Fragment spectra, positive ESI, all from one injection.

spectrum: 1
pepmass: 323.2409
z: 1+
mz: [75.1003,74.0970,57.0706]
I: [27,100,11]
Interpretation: Tentative composition C19H32NO3+. What was isolated is the M+1 isotope of that ion. Retention time: 472 s.

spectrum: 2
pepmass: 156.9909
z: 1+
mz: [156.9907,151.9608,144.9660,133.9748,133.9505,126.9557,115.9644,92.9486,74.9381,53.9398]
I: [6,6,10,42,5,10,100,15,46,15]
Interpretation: Reads as inorganic or metal-containing ion. Retention time: 494 s.

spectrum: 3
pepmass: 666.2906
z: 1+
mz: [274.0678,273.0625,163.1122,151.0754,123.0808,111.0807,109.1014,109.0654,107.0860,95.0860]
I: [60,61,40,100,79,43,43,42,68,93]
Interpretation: Tentative composition C36H44NO11+. Retention time: 707 s.
Assigned peaks: m/z 274.0678 C11H14O8+•; m/z 163.1122 C11H15O+; m/z 151.0754 C9H11O2+; m/z 123.0808 C8H11O+; m/z 111.0807 C7H11O+; m/z 109.1014 C8H13+; m/z 109.0654 C7H9O+; m/z 107.0860 C8H11+; m/z 95.0860 C7H11+

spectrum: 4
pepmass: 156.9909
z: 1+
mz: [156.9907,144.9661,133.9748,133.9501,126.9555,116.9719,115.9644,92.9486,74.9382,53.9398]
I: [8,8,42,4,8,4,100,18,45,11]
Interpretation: Reads as inorganic or metal-containing ion. Retention time: 519 s.

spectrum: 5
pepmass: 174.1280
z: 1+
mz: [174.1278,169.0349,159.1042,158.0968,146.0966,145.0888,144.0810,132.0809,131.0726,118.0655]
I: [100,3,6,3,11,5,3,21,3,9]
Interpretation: Likely 2,2,4-Trimethyl-1,2-dihydroquinoline, CC1=CC(C)(C)Nc2ccccc21 or a close isomer (C12H15N, [M+H]+). Retention time: 606 s.
Assigned peaks: m/z 174.1278 precursor; m/z 159.1042 C11H13N+•; m/z 158.0968 C11H12N+ (loss of CH4); m/z 146.0966 C10H12N+ (loss of C2H4); m/z 145.0888 C10H11N+•; m/z 144.0810 C10H10N+ (loss of C2H6); m/z 132.0809 C9H10N+ (loss of C3H6); m/z 131.0726 C9H9N+•; m/z 118.0655 C8H8N+ (loss of C4H8)
Structure candidates for C12H15N [M+H]+, most likely first: 2,2,4-Trimethyl-1,2-dihydroquinoline, CC1=CC(C)(C)Nc2ccccc21: 0.47; something else: 0.53

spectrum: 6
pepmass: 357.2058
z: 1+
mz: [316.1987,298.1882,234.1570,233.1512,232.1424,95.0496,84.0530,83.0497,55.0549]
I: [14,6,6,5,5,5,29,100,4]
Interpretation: Likely formula C22H28O4 ([M+H]+, ion C22H29O4+). Retention time: 553 s.
Assigned peaks: m/z 95.0496 C6H7O+; m/z 83.0497 C5H7O+

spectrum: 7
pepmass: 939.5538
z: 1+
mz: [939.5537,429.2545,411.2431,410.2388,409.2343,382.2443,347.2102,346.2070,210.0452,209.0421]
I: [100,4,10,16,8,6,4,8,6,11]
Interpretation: Tentative composition C50H80N2NaO13+. Another ion of the same compound would help confirm this. Retention time: 620 s.
Assigned peaks: m/z 939.5537 precursor; m/z 429.2545 C28H33N2O2+; m/z 411.2431 C28H31N2O+; m/z 410.2388 C18H36NO9+; m/z 409.2343 C21H33N2O6+; m/z 382.2443 C17H36NO8+; m/z 209.0421 C8H10NaO5+

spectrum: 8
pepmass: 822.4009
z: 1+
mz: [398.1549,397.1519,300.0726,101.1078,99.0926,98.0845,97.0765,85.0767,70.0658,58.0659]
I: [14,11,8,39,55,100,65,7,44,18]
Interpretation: Tentative composition C43H57N4O12+. What was isolated is the M+1 isotope of that ion. Retention time: 465 s.

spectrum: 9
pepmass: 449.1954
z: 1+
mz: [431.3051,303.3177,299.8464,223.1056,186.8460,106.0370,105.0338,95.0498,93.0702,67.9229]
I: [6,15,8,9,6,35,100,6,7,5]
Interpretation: Ion formula C27H29O6+; adduct and structure open. A better scan would help confirm this. Retention time: 565 s.
Assigned peaks: m/z 105.0338 C7H5O+; m/z 95.0498 C6H7O+; m/z 93.0702 C7H9+

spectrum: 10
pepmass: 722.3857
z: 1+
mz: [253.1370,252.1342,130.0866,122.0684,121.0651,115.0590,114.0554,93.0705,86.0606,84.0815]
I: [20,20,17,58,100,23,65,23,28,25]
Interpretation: Small ions: 130.0866 C6H12NO2+, 121.0651 C8H9O+, 114.0554 C5H8NO2+, 93.0705 C7H9+, 86.0606 C4H8NO+. Formula: undetermined. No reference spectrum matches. Retention time: 573 s.

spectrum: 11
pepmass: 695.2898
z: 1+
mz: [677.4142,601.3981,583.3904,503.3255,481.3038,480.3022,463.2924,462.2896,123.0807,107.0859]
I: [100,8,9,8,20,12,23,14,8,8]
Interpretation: Small ions: 123.0807 C8H11O+, 107.0859 C8H11+. Formula: undetermined. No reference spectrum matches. Retention time: 697 s.

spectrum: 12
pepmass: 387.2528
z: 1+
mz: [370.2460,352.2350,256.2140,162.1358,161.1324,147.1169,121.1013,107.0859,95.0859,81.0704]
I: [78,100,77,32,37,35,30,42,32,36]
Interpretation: Tentative composition C24H35O4+. Much of the strong signal is not assigned to this ion. Retention time: 478 s.

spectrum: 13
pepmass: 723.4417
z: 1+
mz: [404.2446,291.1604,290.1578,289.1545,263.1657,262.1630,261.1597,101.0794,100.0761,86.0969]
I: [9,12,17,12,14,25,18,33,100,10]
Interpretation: Tentative composition C39H59N6O7+. Retention time: 456 s.
Assigned peaks: m/z 289.1545 C16H21N2O3+; m/z 261.1597 C15H21N2O2+; m/z 100.0761 C5H10NO+; m/z 86.0969 C5H12N+
Structure candidates, most likely first: CC(C)CC(NC(=O)C(CCc1ccccc1)NC(=O)CN1CCOCC1)C(=O)NC(Cc1ccccc1)C(=O)NC(CC(C)C)C(=O)C1CO1 as [M+NH4]+: 0.09; CC(C)CC(NC(=O)C(CCc1ccccc1)NC(=O)CN1CCOCC1)C(=O)NC(Cc1ccccc1)C(=O)NC(CC(C)C)C(=O)C(C)(N)O as [M+H]+ (in silico): 0.05; something else: 0.86

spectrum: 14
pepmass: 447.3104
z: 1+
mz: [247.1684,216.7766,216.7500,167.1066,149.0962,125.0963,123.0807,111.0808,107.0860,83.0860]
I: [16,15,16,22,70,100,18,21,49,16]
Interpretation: Tentative composition C27H43O5+. Retention time: 663 s.
Assigned peaks: m/z 167.1066 C10H15O2+; m/z 149.0962 C10H13O+; m/z 125.0963 C8H13O+; m/z 123.0807 C8H11O+; m/z 111.0808 C7H11O+; m/z 107.0860 C8H11+; m/z 83.0860 C6H11+

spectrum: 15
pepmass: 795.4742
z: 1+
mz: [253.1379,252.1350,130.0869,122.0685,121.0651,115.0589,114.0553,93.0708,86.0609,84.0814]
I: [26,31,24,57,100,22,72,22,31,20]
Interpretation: Small ions: 130.0869 C6H12NO2+, 121.0651 C8H9O+, 114.0553 C5H8NO2+, 84.0814 C5H10N+. Often a marker: 84.0814 (lysine or pipecolate immonium); isomers are possible. Formula: undetermined. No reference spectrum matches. Retention time: 574 s.

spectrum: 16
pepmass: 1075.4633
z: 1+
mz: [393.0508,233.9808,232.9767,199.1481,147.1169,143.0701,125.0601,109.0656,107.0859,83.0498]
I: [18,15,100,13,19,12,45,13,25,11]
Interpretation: [M+NH4]+ of C52H74Cl2O18; a weak lead is CCc1c(Cl)c(O)c(Cl)c(O)c1C(=O)OC1C(C)OC(OCC2=CC=CCC(O)C(C)=CC(CC)C(OC3OC(C)(C)C(O)C(OC(=O)C(C)C)C3O)C(C)=CC(C)=CCC(C(C)O)OC2=O)C(OC)C1O or something close to it. What was isolated is the M+1 isotope of that ion. Retention time: 589 s.

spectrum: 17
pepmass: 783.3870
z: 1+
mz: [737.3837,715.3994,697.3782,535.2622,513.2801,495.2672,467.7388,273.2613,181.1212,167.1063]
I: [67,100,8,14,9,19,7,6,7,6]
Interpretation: Mass differences fit CH2O2 to 737.3837. Formula: undetermined. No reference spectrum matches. Retention time: 691 s.

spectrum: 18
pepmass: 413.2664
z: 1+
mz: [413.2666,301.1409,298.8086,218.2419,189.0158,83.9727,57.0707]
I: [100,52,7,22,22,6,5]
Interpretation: [M+Na]+ of C24H38O4; a weak lead is Dioctyl Phthalate, CCCCCCCCOC(=O)c1ccccc1C(=O)OCCCCCCCC or something close to it. Retention time: 683 s.
Assigned peaks: m/z 413.2666 precursor; m/z 301.1409 C16H22NaO4+; m/z 189.0158 C8H6NaO4+; m/z 57.0707 C4H9+
Structure candidates for C24H38O4 [M+Na]+, most likely first: Dioctyl Phthalate, CCCCCCCCOC(=O)c1ccccc1C(=O)OCCCCCCCC: 0.52; Diisooctyl phthalate, CC(C)CCCCCOC(=O)c1ccccc1C(=O)OCCCCCC(C)C: 0.16; CCCCCCC(C)OC(=O)c1ccccc1C(=O)OC(C)CCCCCC: 0.06; something else: 0.26

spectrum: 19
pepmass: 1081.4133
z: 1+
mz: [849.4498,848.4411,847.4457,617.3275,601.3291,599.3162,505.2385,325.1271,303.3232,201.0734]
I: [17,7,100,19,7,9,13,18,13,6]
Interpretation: [M+Na]+ of C52H74Cl2O18; a weak lead is CCc1c(Cl)c(O)c(Cl)c(O)c1C(=O)OC1C(C)OC(OCC2=CC=CCC(O)C(C)=CC(CC)C(OC3OC(C)(C)C(OC(=O)C(C)C)C(O)C3O)C(C)=CC(C)=CCC(C(C)O)OC2=O)C(CO)C1O or something close to it. What was isolated is the M+2 isotope of that ion. Retention time: 590 s.

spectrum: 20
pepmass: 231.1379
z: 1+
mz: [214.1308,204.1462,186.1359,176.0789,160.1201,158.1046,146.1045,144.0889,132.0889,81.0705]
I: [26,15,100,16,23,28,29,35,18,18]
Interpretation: Likely formula C15H18O2 ([M+H]+, ion C15H19O2+). Much of the strong signal is not assigned to this ion. Retention time: 471 s.

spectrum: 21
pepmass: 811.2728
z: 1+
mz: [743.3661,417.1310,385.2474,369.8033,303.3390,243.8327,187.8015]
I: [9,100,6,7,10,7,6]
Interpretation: Tentative composition C46H44NaO12+. Retention time: 579 s.
Assigned peaks: m/z 417.1310 C23H22NaO6+

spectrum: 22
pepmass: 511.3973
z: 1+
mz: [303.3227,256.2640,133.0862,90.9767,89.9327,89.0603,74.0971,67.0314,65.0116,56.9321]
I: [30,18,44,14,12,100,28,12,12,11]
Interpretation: [M+Na]+ of C28H56O6; a weak lead is CCCCCCCCC=CCCCCCCCCOCCOCCOCCOCCOCCO or something close to it. Another ion of the same compound would help confirm this. Retention time: 686 s.

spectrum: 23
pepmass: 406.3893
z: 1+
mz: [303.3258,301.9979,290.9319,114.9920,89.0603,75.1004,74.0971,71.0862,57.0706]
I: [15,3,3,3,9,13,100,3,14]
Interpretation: Small ions: 89.0603 C4H9O2+, 74.0971 C4H12N+. Formula: undetermined. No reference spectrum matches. Retention time: 643 s.

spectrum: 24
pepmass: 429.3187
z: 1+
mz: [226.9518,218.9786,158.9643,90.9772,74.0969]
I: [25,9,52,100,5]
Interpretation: Ion formula C22H46NaO6+; adduct and structure open. Another ion of the same compound would help confirm this. Much of the strong signal is not assigned to this ion. Retention time: 626 s.

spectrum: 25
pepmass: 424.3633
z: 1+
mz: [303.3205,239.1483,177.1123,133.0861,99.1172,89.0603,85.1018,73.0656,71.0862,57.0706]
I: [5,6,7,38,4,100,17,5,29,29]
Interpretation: [M+NH4]+ of C22H46O6; a weak lead is Laureth-5, CCCCCCCCCCCCOCCOCCOCCOCCOCCO or something close to it. Likely class: Organooxygen compounds. Retention time: 631 s.
Assigned peaks: m/z 85.1018 C6H13+; m/z 73.0656 C4H9O+; m/z 71.0862 C5H11+; m/z 57.0706 C4H9+
Structure candidates for C22H46O6 [M+NH4]+, most likely first: Laureth-5, CCCCCCCCCCCCOCCOCCOCCOCCOCCO: 0.69; CCCCCC(C)CCCCCOCCOCCOCCOCCOCCO: 0.07; CCCCCCCCC(C)CCOCCOCCOCCOCCOCCO: 0.06; CCCCCCC(C)CCCCOCCOCCOCCOCCOCCO: 0.03; something else: 0.15

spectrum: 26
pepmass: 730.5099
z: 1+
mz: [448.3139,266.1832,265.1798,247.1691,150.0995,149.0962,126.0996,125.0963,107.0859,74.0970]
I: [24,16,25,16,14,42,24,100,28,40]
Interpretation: Tentative composition C39H72NO11+. Retention time: 663 s.
Assigned peaks: m/z 265.1798 C16H25O3+; m/z 247.1691 C16H23O2+; m/z 149.0962 C10H13O+; m/z 125.0963 C8H13O+; m/z 107.0859 C8H11+

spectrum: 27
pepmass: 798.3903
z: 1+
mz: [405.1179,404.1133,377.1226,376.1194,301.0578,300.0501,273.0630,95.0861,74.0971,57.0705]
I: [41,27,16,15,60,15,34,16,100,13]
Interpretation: Small ions: 95.0861 C7H11+. Formula: undetermined. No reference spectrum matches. Retention time: 696 s.

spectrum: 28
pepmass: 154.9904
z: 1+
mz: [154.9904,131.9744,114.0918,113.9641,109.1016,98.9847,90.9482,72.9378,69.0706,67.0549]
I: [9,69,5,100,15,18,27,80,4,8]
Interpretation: Reads as inorganic or metal-containing ion. Retention time: 593 s.

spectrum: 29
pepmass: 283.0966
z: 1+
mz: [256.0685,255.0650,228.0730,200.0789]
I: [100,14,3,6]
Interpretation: Likely formula C17H14O4 ([M+H]+, ion C17H15O4+). Much of the strong signal is not assigned to this ion. Retention time: 495 s.

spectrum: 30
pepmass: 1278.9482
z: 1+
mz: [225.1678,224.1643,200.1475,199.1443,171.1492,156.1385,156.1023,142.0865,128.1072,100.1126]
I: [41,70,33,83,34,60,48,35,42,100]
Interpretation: Small ions: 171.1492 C9H19N2O+, 156.1385 C9H18NO+, 156.1023 C8H14NO2+, 142.0865 C7H12NO2+, 128.1072 C7H14NO+, 100.1126 C6H14N+. Formula: undetermined. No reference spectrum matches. Retention time: 645 s.

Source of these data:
Mass spectrometer: Q Exactive HF
Preparation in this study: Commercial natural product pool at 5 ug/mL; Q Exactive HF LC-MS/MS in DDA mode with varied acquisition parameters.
Run details: material: commercial natural products pool; method: DDA, monoisotopic selection off; dose: 5 ug/mL
Project: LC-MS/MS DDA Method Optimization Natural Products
